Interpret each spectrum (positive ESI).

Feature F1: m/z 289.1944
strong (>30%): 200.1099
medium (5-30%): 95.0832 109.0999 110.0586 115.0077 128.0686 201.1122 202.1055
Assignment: Candidate ion formulas, none certain: C14H29N2O2S+ (86% of fragment height). Elutes at 6.4 min.

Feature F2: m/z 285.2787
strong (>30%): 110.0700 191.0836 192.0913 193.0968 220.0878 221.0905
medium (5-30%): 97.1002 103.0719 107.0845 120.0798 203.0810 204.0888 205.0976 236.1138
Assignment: Small ions: 97.1002 C7H13+. Elutes at 1.7 min.

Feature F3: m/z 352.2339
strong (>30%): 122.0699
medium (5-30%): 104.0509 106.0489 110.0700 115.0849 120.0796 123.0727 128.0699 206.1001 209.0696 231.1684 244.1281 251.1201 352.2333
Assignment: Small ions: 115.0849 C5H11N2O+. Elutes at 3.8 min.

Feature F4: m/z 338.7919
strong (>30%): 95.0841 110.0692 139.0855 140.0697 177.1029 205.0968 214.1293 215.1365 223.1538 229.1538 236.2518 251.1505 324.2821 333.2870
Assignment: No confident match or formula. Elutes at 5.1 min.

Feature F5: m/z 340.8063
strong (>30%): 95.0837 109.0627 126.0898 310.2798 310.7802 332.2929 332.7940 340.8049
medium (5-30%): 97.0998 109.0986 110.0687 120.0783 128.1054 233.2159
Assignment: Small ions: 97.0998 C7H13+. Elutes at 4.6 min.

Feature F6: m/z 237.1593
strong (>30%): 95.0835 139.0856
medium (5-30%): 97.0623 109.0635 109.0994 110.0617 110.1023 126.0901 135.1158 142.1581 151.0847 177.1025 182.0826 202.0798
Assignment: Ion C13H21N2O2+, likely [M+H]+ of C13H20N2O2; structure open. A better scan would help confirm this. Elutes at 6.0 min.
Possible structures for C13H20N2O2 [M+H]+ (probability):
  Pyrrolizixenamide A, CCCCCC(=O)NC1=CC(=O)C2CCCN12 13%
  CCC(CC)C(=O)N1CCc2c(C)noc2C1 4%
  Cc1noc2c1CCN(C(=O)CC(C)(C)C)C2 4%
  other 79%
Peak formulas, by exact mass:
  95.0835 C7H11+
  97.0623 C6H9O+
  109.0635 C7H9O+
  109.0994 C8H13+
  126.0901 C7H12NO+
  135.1158 C10H15+
  139.0856 C7H11N2O+
  151.0847 C8H11N2O+
  177.1025 C10H13N2O+

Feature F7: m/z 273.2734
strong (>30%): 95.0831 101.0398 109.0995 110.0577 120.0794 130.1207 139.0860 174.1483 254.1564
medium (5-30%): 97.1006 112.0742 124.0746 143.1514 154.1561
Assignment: Not annotated. Elutes at 6.4 min.

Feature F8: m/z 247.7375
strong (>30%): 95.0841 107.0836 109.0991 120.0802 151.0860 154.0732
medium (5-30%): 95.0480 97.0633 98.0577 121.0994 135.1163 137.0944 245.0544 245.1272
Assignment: Unassigned. Elutes at 6.2 min.

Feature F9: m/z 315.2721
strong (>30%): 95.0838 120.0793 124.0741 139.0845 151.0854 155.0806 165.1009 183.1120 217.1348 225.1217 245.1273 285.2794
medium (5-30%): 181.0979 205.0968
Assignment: No annotation. Elutes at 5.2 min.

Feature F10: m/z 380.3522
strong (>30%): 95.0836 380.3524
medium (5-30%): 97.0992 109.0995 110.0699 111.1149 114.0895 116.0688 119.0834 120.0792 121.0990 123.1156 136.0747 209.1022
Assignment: Candidate ion formulas, none certain: C24H46NO2+ (84% of fragment height). Top candidate: [M+H]+ of C24H45NO2. Assuming C24H46NO2+: main product ions: 136.0747 C8H10NO+, 123.1156 C9H15+, 121.0990 C9H13+, 120.0792 C8H10N+, 119.0834 C9H11+, 116.0688 C5H10NO2+, 114.0895 C6H12NO+, 111.1149 C8H15+, 109.0995 C8H13+, 97.0992 C7H13+, 95.0836 C7H11+. Elutes at 5.6 min.

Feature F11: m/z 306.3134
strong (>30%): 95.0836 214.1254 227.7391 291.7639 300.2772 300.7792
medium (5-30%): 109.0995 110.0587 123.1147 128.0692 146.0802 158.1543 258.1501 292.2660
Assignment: Not annotated. Elutes at 6.7 min.

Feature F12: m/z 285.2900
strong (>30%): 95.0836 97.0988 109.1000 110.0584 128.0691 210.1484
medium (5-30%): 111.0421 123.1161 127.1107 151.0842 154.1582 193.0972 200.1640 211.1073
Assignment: Candidate ion formulas, none certain: C17H37N2O+ (59% of fragment height). Small ions: 154.1582 C10H20N+, 97.0988 C7H13+. Elutes at 6.0 min.

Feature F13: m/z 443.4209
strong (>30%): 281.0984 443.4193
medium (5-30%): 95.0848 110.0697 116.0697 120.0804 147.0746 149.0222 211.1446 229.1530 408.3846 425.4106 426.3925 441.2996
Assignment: Neutral losses: NH3 to 426.3925, H2O to 425.4106, H2O + NH3 to 408.3846. Small ions: 116.0697 C5H10NO2+. Elutes at 6.3 min.

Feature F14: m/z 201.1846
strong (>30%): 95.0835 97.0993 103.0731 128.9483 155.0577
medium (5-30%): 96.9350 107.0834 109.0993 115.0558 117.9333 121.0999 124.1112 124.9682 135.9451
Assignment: Tentative composition C12H25O2+. Much of the strong signal is not assigned to this ion. Elutes at 3.1 min.

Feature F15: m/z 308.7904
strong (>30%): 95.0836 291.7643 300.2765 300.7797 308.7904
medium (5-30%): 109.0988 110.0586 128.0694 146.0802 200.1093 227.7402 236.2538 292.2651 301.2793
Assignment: Neutral losses: NH3 to 291.7643. Elutes at 6.4 min.

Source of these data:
Organism or sample type: Xenorhabdus
Instrument: impact
Preparation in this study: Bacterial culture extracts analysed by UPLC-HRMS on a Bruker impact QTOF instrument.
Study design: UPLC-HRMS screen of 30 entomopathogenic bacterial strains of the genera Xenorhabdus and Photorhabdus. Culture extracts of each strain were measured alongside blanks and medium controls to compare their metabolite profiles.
Dataset: Xenorhabdus Photorhabdus GoetheUni
Tags: Xenorhabdus, Photorhabus
Repository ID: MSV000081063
